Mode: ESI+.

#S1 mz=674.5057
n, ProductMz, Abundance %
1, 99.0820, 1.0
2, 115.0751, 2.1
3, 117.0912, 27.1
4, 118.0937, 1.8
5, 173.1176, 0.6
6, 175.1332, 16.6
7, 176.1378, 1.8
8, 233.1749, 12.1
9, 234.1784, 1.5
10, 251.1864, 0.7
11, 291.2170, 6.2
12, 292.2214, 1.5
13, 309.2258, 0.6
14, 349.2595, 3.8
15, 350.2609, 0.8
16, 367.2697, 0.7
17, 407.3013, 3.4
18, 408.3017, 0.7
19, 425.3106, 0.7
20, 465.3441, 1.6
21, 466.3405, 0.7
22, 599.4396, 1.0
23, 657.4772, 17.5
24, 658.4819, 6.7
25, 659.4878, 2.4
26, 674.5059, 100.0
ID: Precursor loses NH3 to 657.4772. Tentatively PPG (11), CC(O)COC(C)COC(C)COC(C)COC(C)COC(C)COC(C)COC(C)COC(C)COC(C)COC(C)CO or a related isomer (C33H68O12, [M+NH4]+). Class: Organooxygen compounds. Confidence 0.60. It comes off at 318 s.
Possible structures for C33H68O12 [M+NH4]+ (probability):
  36% PPG (11), CC(O)COC(C)COC(C)COC(C)COC(C)COC(C)COC(C)COC(C)COC(C)COC(C)COC(C)CO
  64% something else

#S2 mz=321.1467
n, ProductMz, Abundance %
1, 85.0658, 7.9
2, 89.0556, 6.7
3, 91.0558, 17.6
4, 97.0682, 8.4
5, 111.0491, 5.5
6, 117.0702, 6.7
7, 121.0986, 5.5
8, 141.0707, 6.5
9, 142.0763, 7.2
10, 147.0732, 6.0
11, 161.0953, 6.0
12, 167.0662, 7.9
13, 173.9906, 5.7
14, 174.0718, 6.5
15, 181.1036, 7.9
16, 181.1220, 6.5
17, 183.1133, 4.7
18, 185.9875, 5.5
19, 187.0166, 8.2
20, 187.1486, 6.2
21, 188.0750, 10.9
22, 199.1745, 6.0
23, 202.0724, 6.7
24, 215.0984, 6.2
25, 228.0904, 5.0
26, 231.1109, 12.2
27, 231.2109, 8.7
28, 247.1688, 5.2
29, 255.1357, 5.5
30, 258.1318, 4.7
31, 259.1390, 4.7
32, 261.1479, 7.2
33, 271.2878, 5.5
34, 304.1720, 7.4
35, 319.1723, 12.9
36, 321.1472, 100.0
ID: Tentative composition C19H22NaO3+. Another ion of the same compound would help confirm this. It comes off at 318 s.

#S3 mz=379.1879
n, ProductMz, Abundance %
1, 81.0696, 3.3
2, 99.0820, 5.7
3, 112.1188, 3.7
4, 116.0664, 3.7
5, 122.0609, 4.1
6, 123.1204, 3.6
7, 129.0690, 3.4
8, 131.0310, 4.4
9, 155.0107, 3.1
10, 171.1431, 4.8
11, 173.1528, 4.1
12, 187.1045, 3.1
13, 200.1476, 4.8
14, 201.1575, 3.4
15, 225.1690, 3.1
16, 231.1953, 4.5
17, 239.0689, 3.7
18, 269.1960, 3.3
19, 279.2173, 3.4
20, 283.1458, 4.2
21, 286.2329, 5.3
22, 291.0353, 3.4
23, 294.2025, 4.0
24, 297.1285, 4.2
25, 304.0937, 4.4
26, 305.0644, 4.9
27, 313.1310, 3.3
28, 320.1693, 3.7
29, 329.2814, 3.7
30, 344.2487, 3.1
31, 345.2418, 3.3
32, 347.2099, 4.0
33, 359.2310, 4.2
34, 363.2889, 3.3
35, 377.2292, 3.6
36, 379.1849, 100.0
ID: Tentative composition C22H28NaO4+. This scan alone may not settle the call. It comes off at 328 s.

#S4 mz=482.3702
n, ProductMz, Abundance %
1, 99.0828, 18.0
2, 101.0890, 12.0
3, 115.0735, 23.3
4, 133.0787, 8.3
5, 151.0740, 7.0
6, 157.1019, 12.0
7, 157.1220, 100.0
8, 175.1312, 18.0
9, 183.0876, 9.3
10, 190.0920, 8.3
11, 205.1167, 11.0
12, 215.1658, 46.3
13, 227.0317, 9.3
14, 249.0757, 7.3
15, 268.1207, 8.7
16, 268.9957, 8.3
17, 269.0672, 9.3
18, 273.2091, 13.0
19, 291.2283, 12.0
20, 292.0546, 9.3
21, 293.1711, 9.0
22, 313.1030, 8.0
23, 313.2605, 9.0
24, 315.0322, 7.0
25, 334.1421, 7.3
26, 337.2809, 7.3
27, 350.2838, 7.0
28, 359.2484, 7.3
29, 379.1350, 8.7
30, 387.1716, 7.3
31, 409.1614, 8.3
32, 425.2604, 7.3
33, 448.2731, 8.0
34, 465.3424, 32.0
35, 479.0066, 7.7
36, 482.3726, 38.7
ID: Precursor loses NH3 to 465.3424. Tentative composition C24H52NO8+. This scan alone may not settle the call. Confidence 0.84. It comes off at 317 s.

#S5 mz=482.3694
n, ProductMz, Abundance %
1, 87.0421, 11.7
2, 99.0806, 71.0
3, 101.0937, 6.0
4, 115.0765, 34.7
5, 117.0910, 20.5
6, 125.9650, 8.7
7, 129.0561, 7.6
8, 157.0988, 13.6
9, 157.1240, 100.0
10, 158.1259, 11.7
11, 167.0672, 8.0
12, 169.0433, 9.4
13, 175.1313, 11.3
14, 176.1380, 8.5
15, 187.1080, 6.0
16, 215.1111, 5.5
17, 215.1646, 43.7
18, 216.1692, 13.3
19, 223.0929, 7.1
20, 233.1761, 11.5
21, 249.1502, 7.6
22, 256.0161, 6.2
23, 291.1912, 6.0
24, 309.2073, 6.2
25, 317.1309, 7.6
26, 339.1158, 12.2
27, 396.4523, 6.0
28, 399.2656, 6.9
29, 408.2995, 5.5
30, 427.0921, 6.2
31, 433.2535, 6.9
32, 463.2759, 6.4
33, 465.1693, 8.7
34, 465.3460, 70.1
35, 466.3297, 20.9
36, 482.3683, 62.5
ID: Composition C24H52NO8+; not identified further. This scan alone may not settle the call. It comes off at 318 s.

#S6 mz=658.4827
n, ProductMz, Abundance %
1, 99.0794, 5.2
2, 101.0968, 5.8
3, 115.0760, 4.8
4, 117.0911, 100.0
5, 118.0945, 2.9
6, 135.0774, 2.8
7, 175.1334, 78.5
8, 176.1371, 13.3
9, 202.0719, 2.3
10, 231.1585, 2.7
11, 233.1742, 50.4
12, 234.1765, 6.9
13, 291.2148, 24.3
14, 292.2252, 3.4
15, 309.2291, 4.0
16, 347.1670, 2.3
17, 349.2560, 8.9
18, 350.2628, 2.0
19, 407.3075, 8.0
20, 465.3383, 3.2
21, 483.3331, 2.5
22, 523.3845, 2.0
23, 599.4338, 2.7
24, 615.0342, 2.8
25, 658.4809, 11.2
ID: Fragments with one fitting formula: 117.0911 C6H13O2+, 101.0968 C6H13O+. Ranked ion formulas (unconfirmed): C35H68N3O6S+ (87% of fragment height). It comes off at 317 s.

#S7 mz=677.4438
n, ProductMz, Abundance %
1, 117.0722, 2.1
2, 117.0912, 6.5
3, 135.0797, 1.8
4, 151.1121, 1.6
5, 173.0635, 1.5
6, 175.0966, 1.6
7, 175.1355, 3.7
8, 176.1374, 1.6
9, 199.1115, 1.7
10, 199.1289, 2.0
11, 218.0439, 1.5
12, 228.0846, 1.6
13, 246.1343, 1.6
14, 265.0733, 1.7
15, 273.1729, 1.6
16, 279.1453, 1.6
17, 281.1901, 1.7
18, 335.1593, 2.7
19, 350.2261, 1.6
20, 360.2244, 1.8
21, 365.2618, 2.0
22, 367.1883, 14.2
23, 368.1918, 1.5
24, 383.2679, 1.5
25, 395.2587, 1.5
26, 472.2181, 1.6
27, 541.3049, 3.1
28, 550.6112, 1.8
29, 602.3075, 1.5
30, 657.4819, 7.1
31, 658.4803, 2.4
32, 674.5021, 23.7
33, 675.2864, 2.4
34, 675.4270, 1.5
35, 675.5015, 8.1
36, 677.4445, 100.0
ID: Fragments with one fitting formula: 151.1121 C10H15O+, 117.0912 C6H13O2+. It comes off at 325 s.

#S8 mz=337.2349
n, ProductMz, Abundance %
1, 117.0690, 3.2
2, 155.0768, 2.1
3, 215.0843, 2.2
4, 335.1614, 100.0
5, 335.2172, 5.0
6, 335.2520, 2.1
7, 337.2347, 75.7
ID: Tentative composition C20H33O4+. This scan alone may not settle the call. It comes off at 328 s.

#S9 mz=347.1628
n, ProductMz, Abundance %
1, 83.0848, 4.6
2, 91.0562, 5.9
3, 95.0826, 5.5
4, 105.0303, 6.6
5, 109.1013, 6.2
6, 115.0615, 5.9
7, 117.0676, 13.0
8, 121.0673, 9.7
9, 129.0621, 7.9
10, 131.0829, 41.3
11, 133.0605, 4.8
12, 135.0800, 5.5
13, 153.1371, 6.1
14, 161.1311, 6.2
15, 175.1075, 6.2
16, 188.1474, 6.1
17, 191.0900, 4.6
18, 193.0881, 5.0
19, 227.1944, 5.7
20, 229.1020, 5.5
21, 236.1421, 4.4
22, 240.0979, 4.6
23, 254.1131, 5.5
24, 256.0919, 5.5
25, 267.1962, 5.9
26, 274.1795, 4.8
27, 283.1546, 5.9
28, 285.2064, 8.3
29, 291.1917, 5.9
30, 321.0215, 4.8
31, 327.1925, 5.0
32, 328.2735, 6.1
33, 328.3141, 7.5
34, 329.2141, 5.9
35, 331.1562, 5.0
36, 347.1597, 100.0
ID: Precursor loses HPO3 to 267.1962. Fragments with one fitting formula: 109.1013 C8H13+, 83.0848 C6H11+. It comes off at 329 s.

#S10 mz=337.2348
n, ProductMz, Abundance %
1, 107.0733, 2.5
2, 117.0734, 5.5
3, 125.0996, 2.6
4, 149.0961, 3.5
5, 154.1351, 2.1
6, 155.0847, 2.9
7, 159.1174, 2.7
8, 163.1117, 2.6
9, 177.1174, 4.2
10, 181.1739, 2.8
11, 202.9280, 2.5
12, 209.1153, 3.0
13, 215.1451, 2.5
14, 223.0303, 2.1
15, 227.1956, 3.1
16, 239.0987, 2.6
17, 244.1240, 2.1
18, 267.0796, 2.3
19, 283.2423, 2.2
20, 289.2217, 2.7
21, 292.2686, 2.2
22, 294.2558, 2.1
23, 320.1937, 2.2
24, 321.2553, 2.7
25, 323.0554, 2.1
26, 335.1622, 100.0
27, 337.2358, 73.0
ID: Tentative composition C20H33O4+. This scan alone may not settle the call. It comes off at 329 s.

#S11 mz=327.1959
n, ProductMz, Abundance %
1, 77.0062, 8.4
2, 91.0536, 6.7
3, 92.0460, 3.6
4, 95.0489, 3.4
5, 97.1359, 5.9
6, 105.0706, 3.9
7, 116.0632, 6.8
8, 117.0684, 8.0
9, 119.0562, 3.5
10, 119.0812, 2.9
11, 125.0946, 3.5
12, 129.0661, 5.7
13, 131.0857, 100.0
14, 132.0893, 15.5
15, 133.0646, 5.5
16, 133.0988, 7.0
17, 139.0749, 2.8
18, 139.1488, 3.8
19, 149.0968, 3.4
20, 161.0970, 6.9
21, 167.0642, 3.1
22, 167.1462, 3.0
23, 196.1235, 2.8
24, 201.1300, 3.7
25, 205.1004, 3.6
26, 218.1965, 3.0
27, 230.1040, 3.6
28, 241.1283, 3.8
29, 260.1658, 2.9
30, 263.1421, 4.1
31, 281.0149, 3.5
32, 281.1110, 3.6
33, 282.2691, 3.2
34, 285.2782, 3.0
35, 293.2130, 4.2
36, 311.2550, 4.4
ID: Ion C21H27O3+, likely [M+H]+ of C21H26O3; structure open. Confidence 0.76. It comes off at 322 s.

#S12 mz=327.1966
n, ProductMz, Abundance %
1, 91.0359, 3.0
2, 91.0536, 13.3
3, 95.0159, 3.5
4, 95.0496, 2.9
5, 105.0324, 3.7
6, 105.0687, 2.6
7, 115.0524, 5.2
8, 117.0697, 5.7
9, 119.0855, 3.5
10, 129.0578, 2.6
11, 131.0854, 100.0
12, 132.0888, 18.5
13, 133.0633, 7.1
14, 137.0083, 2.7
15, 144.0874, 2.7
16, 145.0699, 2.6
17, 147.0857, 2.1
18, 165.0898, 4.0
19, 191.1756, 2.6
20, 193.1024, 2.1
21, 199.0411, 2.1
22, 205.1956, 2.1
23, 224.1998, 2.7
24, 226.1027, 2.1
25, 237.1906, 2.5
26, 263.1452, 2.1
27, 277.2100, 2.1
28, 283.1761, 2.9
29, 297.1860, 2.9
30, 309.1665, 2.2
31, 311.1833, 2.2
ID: Ion C21H27O3+, likely [M+H]+ of C21H26O3; structure open. Confidence 0.70. It comes off at 325 s.

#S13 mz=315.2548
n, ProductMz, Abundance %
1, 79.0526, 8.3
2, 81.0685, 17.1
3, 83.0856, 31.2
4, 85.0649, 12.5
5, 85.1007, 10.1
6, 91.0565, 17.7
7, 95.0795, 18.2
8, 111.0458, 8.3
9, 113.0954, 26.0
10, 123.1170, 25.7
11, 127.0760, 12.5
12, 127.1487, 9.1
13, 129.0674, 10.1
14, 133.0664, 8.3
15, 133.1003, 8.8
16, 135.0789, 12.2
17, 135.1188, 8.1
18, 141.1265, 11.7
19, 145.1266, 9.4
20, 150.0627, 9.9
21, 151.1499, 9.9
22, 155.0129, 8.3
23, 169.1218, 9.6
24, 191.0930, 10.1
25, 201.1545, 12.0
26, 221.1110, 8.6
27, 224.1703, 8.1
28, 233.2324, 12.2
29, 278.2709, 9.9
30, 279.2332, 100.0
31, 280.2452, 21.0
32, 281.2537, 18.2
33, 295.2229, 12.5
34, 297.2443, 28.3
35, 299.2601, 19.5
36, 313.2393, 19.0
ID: Precursor loses H2O to 297.2443, 2 H2O to 279.2332. Tentative composition C18H35O4+. This scan alone may not settle the call. It comes off at 328 s.

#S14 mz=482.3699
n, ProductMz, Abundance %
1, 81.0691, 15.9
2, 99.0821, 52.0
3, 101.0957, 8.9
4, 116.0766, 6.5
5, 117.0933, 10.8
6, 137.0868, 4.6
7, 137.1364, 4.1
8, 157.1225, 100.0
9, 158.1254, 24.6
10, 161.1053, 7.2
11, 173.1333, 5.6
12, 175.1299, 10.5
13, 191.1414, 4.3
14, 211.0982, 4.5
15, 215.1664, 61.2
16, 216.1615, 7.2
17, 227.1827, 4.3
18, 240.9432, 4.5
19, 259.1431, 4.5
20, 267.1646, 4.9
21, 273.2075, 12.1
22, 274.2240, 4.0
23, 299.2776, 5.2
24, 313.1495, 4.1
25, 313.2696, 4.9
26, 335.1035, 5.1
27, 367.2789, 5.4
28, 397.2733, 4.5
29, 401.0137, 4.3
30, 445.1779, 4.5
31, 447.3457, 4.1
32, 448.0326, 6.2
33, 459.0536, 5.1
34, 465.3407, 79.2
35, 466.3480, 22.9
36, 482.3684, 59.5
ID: Precursor loses NH3 to 465.3407. Tentative composition C24H52NO8+. This scan alone may not settle the call. Confidence 0.81. It comes off at 319 s.

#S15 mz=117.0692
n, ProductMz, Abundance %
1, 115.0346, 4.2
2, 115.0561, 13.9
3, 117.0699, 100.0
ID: Tentative composition C9H9+. Possibly formed in the source. It comes off at 324 s.

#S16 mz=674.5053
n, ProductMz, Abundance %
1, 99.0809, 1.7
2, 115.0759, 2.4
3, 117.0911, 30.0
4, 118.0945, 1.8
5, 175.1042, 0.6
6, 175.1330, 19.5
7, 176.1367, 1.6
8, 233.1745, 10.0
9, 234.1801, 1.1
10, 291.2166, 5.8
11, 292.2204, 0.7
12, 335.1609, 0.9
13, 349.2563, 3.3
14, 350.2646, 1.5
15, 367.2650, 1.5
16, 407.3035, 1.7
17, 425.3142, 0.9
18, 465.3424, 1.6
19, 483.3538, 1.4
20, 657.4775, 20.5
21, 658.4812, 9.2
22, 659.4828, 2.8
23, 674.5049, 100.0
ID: Precursor loses NH3 to 657.4775. Tentatively PPG (11), CC(O)COC(C)COC(C)COC(C)COC(C)COC(C)COC(C)COC(C)COC(C)COC(C)COC(C)CO or a related isomer (C33H68O12, [M+NH4]+). Class: Organooxygen compounds. Confidence 0.60. It comes off at 319 s.
Possible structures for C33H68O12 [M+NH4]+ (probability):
  36% PPG (11), CC(O)COC(C)COC(C)COC(C)COC(C)COC(C)COC(C)COC(C)COC(C)COC(C)COC(C)CO
  64% something else

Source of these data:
Acquired on: maXis
Study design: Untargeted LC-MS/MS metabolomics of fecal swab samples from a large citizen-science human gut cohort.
Run type: blank
Study: AmericanGut3K dataset
